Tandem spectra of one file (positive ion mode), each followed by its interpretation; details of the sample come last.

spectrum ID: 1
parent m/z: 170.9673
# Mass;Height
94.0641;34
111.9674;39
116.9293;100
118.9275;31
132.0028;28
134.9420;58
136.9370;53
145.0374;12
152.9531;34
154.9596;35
Reads as inorganic or metal-containing ion. A better scan would help confirm this. Eluted at 1.1 min.

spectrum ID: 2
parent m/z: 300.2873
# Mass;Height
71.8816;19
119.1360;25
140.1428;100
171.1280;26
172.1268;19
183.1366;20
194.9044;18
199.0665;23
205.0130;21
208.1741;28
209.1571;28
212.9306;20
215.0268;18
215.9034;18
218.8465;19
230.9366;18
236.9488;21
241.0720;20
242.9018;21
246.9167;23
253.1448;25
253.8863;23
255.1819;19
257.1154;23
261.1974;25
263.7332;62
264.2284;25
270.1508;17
Tentative composition C18H38NO2+. Some main peaks are unassigned, so the spectrum may be mixed. Eluted at 4.5 min.

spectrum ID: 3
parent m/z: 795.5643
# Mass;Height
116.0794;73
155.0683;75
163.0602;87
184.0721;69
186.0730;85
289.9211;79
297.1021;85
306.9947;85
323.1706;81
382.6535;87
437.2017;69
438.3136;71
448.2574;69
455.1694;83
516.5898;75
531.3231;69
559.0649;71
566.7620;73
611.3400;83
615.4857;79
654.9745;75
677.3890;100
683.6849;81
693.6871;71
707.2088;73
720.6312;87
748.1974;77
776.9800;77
Tentative composition C44H80N2O8P+. Eluted at 6.4 min.

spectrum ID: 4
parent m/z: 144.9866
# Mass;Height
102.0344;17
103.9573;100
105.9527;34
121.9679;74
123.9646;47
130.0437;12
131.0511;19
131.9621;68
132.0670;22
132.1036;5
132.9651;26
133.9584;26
Reads as inorganic or metal-containing ion. Eluted at 11.5 min.

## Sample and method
The study covers: Acropora, Porites
Acquired on: maXis
Extract: 70% methanol
Transect sample: E
Material: coral or algae tissue disc
Setting: Vostok island
Method: maXis qTOF positive mode
Study: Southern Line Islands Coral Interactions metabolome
